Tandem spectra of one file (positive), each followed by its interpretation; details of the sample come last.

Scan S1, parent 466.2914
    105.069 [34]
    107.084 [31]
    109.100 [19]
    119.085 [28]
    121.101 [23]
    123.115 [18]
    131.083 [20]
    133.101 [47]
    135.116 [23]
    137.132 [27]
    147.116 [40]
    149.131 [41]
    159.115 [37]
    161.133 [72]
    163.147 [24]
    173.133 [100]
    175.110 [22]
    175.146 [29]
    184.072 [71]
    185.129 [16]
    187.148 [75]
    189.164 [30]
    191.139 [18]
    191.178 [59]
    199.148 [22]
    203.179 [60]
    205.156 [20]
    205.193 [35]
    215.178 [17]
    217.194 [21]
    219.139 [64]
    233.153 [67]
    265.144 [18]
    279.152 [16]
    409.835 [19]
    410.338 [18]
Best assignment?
Fragments with one fitting formula: 173.133 C13H17+, 149.131 C11H17+, 147.116 C11H15+, 137.132 C10H17+, 133.101 C10H13+, 119.085 C9H11+, 107.084 C8H11+, 105.069 C8H9+. Eluted at 7.6 min.

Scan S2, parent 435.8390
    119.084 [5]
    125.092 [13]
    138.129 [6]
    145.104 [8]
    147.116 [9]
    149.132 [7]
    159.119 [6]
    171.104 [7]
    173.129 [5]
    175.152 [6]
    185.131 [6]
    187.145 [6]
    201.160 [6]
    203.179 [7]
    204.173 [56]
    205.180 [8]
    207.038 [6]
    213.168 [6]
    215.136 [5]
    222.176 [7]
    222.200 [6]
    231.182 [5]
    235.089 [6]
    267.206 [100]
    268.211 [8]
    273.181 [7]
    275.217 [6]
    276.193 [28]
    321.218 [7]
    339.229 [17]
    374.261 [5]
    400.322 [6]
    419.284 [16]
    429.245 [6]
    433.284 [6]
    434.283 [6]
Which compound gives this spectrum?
Fragments with one fitting formula: 149.132 C11H17+, 147.116 C11H15+, 119.084 C9H11+. Eluted at 7.0 min.

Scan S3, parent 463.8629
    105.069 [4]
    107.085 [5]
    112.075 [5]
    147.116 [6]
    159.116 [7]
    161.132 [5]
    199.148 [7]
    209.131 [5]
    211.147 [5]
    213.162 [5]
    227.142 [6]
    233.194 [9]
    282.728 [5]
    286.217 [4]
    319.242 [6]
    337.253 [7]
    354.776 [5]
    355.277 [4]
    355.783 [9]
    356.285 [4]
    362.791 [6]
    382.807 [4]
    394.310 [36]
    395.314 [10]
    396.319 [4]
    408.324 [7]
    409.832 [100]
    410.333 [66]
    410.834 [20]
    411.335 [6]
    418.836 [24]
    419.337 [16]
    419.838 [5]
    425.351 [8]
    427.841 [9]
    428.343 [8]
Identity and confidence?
Mass differences fit 3 H2O to 409.832. Fragments with one fitting formula: 159.116 C12H15+, 147.116 C11H15+. Eluted at 7.2 min.

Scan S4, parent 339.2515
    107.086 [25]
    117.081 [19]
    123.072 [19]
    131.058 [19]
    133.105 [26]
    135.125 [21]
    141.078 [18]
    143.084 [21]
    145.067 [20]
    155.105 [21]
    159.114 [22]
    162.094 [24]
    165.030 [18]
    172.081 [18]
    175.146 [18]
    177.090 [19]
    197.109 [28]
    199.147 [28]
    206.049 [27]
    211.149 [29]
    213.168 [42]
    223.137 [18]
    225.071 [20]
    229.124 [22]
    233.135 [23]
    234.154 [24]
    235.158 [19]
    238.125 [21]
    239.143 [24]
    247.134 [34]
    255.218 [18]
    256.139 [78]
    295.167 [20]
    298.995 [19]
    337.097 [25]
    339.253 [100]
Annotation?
Fragments with one fitting formula: 107.086 C8H11+. Eluted at 7.2 min.

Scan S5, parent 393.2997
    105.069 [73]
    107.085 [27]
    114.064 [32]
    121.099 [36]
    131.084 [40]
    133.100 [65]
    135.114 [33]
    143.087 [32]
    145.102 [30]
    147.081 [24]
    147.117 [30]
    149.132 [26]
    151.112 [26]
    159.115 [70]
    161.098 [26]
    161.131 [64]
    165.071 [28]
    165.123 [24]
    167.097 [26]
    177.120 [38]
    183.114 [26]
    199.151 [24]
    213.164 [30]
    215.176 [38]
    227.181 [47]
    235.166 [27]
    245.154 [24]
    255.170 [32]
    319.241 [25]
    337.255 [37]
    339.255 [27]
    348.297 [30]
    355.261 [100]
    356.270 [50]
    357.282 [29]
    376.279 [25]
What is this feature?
Assigned ions: 161.131 C12H17+, 159.115 C12H15+, 133.100 C10H13+, 105.069 C8H9+. Ion formula C24H41O4+; adduct and structure open. Eluted at 7.3 min.

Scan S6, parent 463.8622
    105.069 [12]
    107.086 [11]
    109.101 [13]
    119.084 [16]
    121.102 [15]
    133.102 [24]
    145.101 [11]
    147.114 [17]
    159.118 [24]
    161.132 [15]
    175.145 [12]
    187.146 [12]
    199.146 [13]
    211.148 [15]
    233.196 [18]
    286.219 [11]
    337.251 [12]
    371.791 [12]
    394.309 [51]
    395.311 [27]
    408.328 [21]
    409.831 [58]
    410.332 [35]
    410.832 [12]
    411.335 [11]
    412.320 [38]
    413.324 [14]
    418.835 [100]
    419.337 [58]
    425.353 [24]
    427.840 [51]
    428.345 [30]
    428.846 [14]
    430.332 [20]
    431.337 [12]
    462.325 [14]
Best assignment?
Mass differences fit 2 H2O to 427.840, 3 H2O to 409.831. Fragments with one fitting formula: 161.132 C12H17+, 145.101 C11H13+, 119.084 C9H11+, 109.101 C8H13+, 105.069 C8H9+. Eluted at 6.9 min.

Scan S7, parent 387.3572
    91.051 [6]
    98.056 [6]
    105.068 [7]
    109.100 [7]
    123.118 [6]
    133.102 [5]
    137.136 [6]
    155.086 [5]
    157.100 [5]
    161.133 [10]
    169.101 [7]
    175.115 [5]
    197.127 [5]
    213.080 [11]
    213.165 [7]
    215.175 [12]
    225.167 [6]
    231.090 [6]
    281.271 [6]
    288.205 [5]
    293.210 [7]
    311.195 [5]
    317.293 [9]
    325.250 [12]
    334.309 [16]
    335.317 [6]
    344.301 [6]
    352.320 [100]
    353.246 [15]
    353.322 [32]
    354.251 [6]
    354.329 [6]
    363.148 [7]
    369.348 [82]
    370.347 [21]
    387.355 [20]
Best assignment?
Mass differences fit H2O + NH3 to 352.320. Tentative composition C22H47N2O3+. Estimated probability 0.79. Eluted at 7.3 min.

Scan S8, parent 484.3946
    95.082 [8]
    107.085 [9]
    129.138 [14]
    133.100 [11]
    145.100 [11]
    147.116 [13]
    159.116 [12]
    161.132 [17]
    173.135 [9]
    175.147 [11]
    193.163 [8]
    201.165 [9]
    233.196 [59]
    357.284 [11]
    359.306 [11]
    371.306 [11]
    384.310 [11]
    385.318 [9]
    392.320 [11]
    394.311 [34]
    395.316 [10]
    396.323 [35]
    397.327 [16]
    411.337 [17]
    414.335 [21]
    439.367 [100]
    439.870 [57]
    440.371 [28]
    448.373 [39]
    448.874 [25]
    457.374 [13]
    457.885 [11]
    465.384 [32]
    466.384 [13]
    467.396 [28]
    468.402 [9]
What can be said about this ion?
Mass differences fit 2 H2O to 448.373. Fragments with one fitting formula: 161.132 C12H17+, 159.116 C12H15+, 147.116 C11H15+, 133.100 C10H13+, 129.138 C7H17N2+, 107.085 C8H11+. Eluted at 7.1 min.

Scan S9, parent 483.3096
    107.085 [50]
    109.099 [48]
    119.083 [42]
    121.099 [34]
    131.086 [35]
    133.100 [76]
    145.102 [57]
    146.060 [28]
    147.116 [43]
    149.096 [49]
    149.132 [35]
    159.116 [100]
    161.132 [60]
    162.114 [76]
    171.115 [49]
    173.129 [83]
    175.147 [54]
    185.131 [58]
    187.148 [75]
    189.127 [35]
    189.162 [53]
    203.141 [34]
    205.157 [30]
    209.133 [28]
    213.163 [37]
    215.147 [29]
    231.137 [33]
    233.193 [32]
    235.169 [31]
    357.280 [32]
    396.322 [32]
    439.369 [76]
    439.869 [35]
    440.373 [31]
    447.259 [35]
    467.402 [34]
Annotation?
Ion formula C30H43O5+; adduct and structure open. This ion alone may not settle the call. Eluted at 7.4 min.

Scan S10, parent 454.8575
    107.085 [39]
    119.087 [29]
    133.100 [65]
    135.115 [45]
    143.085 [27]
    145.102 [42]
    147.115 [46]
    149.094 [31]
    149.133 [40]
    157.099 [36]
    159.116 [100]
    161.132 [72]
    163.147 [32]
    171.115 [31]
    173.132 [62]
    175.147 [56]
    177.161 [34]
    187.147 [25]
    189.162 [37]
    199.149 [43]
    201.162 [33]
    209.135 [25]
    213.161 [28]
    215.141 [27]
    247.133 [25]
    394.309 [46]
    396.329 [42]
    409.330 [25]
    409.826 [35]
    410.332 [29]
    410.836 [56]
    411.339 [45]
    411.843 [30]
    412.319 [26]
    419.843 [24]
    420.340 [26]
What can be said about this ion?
Fragments with one fitting formula: 173.132 C13H17+, 163.147 C12H19+, 161.132 C12H17+, 159.116 C12H15+, 147.115 C11H15+, 143.085 C11H11+, 133.100 C10H13+, 107.085 C8H11+. Eluted at 7.3 min.

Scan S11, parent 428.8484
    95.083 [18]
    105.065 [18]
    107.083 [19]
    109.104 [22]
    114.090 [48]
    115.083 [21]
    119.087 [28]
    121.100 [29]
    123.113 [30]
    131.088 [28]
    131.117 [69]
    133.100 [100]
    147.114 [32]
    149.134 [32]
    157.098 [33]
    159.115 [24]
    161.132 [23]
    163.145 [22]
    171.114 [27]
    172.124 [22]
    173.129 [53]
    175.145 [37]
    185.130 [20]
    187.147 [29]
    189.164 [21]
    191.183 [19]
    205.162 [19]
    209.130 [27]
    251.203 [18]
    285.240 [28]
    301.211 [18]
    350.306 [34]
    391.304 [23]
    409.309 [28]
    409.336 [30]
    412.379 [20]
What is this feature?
Fragments with one fitting formula: 161.132 C12H17+, 133.100 C10H13+, 121.100 C9H13+, 105.065 C3H9N2O2+. Eluted at 7.7 min.

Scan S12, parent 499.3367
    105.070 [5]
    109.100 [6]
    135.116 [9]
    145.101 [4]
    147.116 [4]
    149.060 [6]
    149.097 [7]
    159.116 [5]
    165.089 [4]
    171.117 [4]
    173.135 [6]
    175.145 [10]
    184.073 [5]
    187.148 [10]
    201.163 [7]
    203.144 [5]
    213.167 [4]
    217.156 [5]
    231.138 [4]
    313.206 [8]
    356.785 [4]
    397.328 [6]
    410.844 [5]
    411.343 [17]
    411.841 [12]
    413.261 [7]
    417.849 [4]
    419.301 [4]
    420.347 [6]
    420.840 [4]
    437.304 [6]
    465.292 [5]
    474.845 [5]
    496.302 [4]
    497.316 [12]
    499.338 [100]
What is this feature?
Fragments with one fitting formula: 159.116 C12H15+, 147.116 C11H15+, 145.101 C11H13+, 135.116 C10H15+, 105.070 C8H9+. Eluted at 7.7 min.

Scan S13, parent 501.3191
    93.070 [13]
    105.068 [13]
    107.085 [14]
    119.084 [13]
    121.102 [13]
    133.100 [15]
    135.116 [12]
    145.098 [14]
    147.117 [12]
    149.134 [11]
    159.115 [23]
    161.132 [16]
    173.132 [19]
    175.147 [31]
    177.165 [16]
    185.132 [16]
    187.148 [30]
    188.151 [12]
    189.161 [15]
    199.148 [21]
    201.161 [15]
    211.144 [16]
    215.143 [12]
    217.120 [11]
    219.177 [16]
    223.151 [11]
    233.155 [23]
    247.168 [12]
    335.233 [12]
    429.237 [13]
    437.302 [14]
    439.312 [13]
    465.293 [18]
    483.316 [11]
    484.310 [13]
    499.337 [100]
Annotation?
Mass differences fit CH2O2 + H2O to 437.302. Tentative composition C30H45O6+. Eluted at 7.7 min.

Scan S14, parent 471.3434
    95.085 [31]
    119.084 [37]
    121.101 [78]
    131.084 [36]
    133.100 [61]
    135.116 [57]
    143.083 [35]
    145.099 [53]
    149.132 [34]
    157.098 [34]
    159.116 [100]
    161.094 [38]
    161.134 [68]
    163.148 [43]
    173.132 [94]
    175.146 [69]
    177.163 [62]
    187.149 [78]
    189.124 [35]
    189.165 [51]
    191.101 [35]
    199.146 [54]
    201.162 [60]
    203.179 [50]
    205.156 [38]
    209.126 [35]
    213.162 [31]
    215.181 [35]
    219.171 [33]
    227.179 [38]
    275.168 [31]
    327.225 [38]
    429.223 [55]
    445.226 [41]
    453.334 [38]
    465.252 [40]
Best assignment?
Tentative composition C28H48NaO4+. Estimated probability 0.66. Eluted at 7.5 min.
Chance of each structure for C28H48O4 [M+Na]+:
- 11% Typhasterol, CC(C)C(C)C(O)C(O)C(C)C1CCC2C3CC(=O)C4CC(O)CCC4(C)C3CCC12C
- 89% something else

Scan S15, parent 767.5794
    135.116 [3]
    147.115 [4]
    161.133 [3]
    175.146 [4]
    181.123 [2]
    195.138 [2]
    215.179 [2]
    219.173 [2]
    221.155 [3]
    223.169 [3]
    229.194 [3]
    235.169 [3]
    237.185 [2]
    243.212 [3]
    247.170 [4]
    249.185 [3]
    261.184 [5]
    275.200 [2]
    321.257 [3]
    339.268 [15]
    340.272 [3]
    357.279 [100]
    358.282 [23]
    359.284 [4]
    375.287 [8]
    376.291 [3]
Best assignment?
Main product ions: 375.287 C24H39O3+, 357.279 C24H37O2+, 339.268 C24H35O+. [M+H]+ of C48H78O7; a weak lead is CC(CCC(=O)OC1CCC2(C)C(CCC3C2CC(O)C2(C)C(C(C)CCC(=O)O)CCC32)C1)C1CCC2C3CCC4CC(O)CCC4(C)C3CC(O)C12C or something close to it. Class: Steroids and steroid derivatives. Estimated probability 0.52. Eluted at 7.3 min.
Chance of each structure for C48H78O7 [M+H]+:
- 12% CC(CCC(=O)OC1CCC2(C)C(C1)CC(O)C1C2CCC2(C)C(C(C)CCC(=O)O)CCC12)C1CCC2C3C(O)CC4CC(O)CCC4(C)C3CCC12C
- 8% CC(CCC(=O)OC1CCC2(C)C(CCC3C2CC(O)C2(C)C(C(C)CCC(=O)O)CCC32)C1)C1CCC2C3CCC4CC(O)CCC4(C)C3CC(O)C12C
- 3% CC(CCC(=O)O)C1CCC2C3C(O)CC4CC(OC(=O)CCC(C)C5CCC6C7CCC8CC(O)CCC8(C)C7CC(O)C56C)CCC4(C)C3CCC12C
- 3% CC(CCC(=O)OC1CCC2(C)C(C1)CC(O)C1C2CCC2(C)C(C(C)CCC(=O)O)CCC12)C1CCC2C3CC(O)C4CC(O)CCC4(C)C3CCC12C
- 3% CC(CCC(=O)OC1CC2CC(O)CCC2(C)C2CCC3(C)C(C(C)CCC(=O)O)CCC3C12)C1CCC2C3C(O)CC4CC(O)CCC4(C)C3CCC12C
- 71% something else

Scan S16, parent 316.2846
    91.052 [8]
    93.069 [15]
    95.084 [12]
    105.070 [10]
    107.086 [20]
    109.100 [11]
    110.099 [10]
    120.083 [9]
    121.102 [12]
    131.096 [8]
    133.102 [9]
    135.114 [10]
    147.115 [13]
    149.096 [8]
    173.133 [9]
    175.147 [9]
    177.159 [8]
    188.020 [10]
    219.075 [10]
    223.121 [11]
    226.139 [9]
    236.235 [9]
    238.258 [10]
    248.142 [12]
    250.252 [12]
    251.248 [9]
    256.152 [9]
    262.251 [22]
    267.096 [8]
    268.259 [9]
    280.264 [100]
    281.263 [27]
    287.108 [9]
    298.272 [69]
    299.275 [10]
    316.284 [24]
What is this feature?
Mass differences fit H2O to 298.272, 2 H2O to 280.264, 3 H2O to 262.251. Tentative composition C18H38NO3+. Estimated probability 0.80. Eluted at 7.6 min.
Chance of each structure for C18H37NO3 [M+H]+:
- 11% Prosopine, CC(O)CCCCCCCCCCC1CCC(O)C(CO)N1
- 89% something else

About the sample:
Organism: Mus musculus
Acquired on: maXis
Preparation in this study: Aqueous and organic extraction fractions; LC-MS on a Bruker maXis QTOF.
This injection: extract: aqueous
Study: Mouse dataset
MassIVE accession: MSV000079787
